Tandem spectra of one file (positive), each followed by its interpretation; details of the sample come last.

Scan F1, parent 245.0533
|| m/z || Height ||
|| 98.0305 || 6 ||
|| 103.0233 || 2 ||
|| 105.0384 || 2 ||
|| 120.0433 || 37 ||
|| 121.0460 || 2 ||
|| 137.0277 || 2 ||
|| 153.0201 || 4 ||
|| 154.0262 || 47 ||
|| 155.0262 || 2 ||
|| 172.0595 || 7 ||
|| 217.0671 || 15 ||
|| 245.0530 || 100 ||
Ion formula probably C10H10N2NaO4+. Elutes at 2.5 min.
Annotated peaks: 120.0433 C7H6NO+ (loss of C3H4NNaO3); 154.0262 C8H5NNaO+ (loss of C2H5NO3); 245.0530 C10H10N2NaO4+ (precursor)

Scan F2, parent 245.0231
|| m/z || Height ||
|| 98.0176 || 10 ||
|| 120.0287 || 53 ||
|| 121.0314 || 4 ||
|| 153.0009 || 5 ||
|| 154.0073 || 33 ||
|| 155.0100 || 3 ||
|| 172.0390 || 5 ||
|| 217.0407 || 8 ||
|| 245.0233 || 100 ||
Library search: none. Tentative formulas, best first: C8H9N2O5S+, score 0.41. Elutes at 2.6 min.

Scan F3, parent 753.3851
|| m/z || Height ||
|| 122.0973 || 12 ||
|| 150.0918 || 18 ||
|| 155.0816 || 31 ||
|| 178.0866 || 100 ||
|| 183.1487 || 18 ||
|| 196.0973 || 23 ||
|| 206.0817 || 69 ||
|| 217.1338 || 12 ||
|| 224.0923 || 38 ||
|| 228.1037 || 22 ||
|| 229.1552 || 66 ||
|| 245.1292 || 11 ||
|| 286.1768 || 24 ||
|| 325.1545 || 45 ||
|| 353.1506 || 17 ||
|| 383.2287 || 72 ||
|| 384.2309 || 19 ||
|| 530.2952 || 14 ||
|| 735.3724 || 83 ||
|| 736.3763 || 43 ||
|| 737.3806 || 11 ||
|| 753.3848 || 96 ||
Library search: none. Tentative formulas, best first: C34H61N2O14S+, score 0.14. Mass differences fit H2O to 735.3724. By mass alone: 150.0918 C9H12NO+, 122.0973 C8H12N+. Elutes at 2.8 min.

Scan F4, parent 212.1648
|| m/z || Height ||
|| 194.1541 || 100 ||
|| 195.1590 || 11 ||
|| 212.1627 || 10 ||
Likely formula C12H21NO2 ([M+H]+, ion C12H22NO2+). Elutes at 3.1 min.
Annotated peaks: 194.1541 C12H20NO+ (loss of H2O); 212.1627 C12H22NO2+ (precursor)

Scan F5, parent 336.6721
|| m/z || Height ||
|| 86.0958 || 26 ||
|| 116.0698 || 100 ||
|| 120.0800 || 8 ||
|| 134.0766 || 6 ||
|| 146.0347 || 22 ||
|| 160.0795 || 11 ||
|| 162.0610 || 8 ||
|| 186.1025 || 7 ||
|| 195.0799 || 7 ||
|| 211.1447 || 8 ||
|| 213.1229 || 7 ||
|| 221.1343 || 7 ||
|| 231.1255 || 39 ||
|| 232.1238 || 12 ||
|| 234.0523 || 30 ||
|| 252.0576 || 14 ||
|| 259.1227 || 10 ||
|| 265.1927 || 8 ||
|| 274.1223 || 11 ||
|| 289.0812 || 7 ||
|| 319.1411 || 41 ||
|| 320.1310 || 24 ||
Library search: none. No confident formula. By mass alone: 120.0800 C8H10N+, 116.0698 C5H10NO2+, 86.0958 C5H12N+. Often a marker: 86.0958 (leucine or isoleucine immonium); isomers are possible. Elutes at 3.1 min.

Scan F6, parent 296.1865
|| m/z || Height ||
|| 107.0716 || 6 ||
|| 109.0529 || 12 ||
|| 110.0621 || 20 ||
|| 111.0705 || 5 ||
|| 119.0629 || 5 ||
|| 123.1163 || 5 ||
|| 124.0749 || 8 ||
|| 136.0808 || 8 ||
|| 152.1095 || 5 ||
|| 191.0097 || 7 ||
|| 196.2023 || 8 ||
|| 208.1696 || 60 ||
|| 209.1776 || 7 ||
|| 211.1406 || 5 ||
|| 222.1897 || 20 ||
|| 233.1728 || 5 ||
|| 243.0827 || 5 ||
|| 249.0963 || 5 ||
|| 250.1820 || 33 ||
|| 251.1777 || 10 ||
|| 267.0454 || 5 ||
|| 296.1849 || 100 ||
Ion formula probably C16H26NO4+. Elutes at 3.2 min.

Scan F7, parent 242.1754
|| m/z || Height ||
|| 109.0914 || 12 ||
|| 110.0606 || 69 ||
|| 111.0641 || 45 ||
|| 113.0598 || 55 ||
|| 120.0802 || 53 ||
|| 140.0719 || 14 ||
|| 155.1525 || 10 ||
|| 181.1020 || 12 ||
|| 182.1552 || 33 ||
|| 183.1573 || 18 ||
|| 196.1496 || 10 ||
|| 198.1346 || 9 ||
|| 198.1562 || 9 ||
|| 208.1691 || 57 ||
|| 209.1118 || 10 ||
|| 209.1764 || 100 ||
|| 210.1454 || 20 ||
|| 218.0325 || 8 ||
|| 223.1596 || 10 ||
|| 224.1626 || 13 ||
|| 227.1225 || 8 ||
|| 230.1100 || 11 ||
Composition C13H24NO3+; not identified further. Elutes at 3.4 min.

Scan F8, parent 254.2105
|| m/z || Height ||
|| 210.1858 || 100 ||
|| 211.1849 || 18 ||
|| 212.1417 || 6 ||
Ion formula probably C15H28NO2+. Elutes at 3.4 min.
Annotated peaks: 210.1858 C13H24NO+ (loss of C2H4O)

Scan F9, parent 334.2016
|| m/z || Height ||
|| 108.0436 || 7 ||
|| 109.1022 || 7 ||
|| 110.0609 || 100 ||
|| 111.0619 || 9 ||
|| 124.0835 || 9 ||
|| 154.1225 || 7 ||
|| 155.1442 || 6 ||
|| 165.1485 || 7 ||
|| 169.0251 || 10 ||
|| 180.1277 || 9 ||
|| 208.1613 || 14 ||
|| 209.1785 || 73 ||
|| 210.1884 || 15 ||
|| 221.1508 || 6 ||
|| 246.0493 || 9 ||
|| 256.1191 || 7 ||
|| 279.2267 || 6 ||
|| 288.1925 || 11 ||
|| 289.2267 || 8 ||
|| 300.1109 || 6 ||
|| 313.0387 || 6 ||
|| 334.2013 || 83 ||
Likely formula C19H27NO4 ([M+H]+, ion C19H28NO4+). Elutes at 3.6 min.
Annotated peaks: 108.0436 C6H6NO+; 109.1022 C8H13+; 110.0609 C6H8NO+; 154.1225 C9H16NO+ (loss of C10H12O3); 334.2013 C19H28NO4+ (precursor)

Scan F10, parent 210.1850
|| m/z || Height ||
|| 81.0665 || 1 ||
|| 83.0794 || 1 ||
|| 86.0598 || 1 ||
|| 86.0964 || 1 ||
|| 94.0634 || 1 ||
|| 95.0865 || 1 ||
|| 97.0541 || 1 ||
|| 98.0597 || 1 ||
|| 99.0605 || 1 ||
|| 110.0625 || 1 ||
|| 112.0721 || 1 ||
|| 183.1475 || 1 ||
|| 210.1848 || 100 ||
Likely formula C13H23NO ([M+H]+, ion C13H24NO+). Elutes at 3.6 min.

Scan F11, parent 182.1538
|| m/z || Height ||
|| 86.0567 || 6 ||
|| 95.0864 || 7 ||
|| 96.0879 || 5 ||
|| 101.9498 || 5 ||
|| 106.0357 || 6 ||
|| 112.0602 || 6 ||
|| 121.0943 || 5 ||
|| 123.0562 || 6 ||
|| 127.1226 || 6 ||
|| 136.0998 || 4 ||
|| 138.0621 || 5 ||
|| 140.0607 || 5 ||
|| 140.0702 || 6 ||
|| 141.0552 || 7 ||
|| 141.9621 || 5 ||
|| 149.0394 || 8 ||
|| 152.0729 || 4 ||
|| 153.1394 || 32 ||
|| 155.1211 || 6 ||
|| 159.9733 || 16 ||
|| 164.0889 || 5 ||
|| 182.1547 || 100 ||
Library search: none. No confident formula. By mass alone: 153.1394 C9H17N2+, 127.1226 C7H15N2+, 95.0864 C7H11+. Elutes at 4.2 min.

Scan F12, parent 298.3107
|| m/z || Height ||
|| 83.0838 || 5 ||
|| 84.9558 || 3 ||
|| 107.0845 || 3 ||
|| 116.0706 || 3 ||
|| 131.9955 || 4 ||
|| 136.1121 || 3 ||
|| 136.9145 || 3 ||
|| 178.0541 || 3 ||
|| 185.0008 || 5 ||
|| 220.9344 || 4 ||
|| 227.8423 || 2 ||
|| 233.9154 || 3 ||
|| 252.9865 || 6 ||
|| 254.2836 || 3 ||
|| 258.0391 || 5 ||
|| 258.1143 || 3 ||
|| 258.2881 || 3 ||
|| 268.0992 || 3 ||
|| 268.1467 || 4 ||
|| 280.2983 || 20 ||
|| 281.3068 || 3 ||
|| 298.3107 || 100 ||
Likely formula C19H39NO ([M+H]+, ion C19H40NO+). Elutes at 4.9 min.

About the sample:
Species named by the depositors: Homo sapiens
Acquired on: maXis
Sample metadata: setting: anaerobic; strain: Bacteroides dorei CL03T12C01; material: culture supernatant; method: C18 reverse phase, positive ESI, maXis Impact HD; extract: SPE, 100% methanol elution; medium: tryptic soy broth
Study: HMP cultures full set
